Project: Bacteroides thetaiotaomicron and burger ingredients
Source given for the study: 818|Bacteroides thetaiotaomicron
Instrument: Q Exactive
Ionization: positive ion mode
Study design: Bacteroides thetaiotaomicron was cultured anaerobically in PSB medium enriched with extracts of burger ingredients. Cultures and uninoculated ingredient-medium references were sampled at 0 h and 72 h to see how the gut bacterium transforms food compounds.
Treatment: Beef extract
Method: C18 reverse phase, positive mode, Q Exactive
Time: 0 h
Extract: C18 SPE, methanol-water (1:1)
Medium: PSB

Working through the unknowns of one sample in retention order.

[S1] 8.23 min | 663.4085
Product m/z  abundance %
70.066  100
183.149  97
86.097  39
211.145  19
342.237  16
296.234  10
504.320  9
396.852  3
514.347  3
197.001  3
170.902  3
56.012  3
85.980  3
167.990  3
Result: Fragments with one fitting formula: 86.097 C5H12N+, 70.066 C4H8N+. Possible markers: 86.097 (leucine or isoleucine immonium), 70.066 (proline immonium). No formula scored well. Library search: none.

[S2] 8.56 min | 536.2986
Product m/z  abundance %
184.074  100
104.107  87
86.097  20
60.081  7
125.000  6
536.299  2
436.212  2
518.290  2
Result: Formula candidates: C25H47NO9P+ (80% of fragment height); C30H43NNaO6+ (80% of fragment height). Top candidate: [M+H]+ of C25H46NO9P. Under C25H47NO9P+: assigned ions: 184.074 C5H15NO4P+, 125.000 C2H6O4P+, 104.107 C5H14NO+, 86.097 C5H12N+, 60.081 C3H10N+. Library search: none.

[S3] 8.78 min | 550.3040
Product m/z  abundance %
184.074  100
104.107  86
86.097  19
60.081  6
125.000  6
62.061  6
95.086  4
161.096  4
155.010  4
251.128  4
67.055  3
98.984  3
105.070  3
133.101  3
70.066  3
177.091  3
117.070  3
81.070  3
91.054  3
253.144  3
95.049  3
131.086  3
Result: Fragments with one fitting formula: 104.107 C5H14NO+, 86.097 C5H12N+, 62.061 C2H8NO+, 60.081 C3H10N+. Possible markers: 104.107 (choline). No formula scored well. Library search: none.

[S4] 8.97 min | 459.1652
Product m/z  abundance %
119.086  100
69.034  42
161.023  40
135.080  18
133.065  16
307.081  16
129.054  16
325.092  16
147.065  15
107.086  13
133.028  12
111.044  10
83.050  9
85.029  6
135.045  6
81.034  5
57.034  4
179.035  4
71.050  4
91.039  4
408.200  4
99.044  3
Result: Ion formula probably C24H27O9+. Confidence 0.59.
Annotated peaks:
57.034 C3H5O+
69.034 C4H5O+
81.034 C5H5O+
83.050 C5H7O+
85.029 C4H5O2+
107.086 C8H11+
111.044 C6H7O2+
119.086 C9H11+
129.054 C6H9O3+
133.028 C8H5O2+
133.065 C9H9O+
135.045 C8H7O2+
135.080 C9H11O+
147.065 C6H11O4+
161.023 C9H5O3+
307.081 C15H15O7+
325.092 C15H17O8+

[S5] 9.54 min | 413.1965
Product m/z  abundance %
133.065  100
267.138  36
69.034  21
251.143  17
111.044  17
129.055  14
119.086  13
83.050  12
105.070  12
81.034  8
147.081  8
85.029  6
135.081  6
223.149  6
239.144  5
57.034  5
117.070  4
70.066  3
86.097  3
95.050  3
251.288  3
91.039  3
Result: Precursor loses C6H10O4 to 267.138, C6H10O5 to 251.143. Formula candidates: C24H29O6+ (92% of fragment height). Under C24H29O6+: assigned ions: 267.138 C18H19O2+, 251.143 C18H19O+, 239.144 C17H19O+, 223.149 C17H19+, 147.081 C10H11O+, 135.081 C9H11O+, 133.065 C9H9O+, 129.055 C6H9O3+, 119.086 C9H11+, 117.070 C9H9+, 111.044 C6H7O2+, 105.070 C8H9+, 85.029 C4H5O2+, 83.050 C5H7O+, 81.034 C5H5O+, 69.034 C4H5O+, 57.034 C3H5O+. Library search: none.

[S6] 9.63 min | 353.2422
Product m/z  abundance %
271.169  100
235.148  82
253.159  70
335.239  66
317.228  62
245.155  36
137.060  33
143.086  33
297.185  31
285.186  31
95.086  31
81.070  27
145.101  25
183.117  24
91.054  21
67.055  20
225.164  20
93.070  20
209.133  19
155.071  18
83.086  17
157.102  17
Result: Fragments with one fitting formula: 155.071 C8H11O3+, 145.101 C11H13+, 143.086 C11H11+, 95.086 C7H11+, 93.070 C7H9+, 91.054 C7H7+, 83.086 C6H11+, 81.070 C6H9+, 67.055 C5H7+. Possible markers: 91.054 (benzyl or tropylium). No formula scored well. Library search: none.

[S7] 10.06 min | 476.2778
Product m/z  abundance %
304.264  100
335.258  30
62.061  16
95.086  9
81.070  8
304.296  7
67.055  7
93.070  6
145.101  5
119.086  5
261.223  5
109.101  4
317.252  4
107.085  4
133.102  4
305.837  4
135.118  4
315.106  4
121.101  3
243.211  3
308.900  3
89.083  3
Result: A weak lead: LPE 18:3, C23H42NO7P, [M+H]+. The call may need more than this one scan. Confidence 0.54.
Annotated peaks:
62.061 C2H8NO+
67.055 C5H7+
81.070 C6H9+
93.070 C7H9+
95.086 C7H11+
107.085 C8H11+
109.101 C8H13+
119.086 C9H11+
133.102 C10H13+
135.118 C10H15+
145.101 C11H13+
304.264 C20H34NO+
335.258 C21H35O3+

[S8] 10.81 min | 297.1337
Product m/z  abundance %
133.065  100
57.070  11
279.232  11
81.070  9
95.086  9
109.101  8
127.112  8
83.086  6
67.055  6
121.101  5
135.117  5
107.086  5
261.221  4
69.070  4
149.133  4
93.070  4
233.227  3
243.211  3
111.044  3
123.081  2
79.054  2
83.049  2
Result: Ion C15H21O6+, likely [M+H]+ of C15H20O6; structure open. Confidence 0.73.
Annotated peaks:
57.070 C4H9+
67.055 C5H7+
81.070 C6H9+
83.086 C6H11+
95.086 C7H11+
107.086 C8H11+
109.101 C8H13+
121.101 C9H13+
127.112 C8H15O+
133.065 C9H9O+
135.117 C10H15+
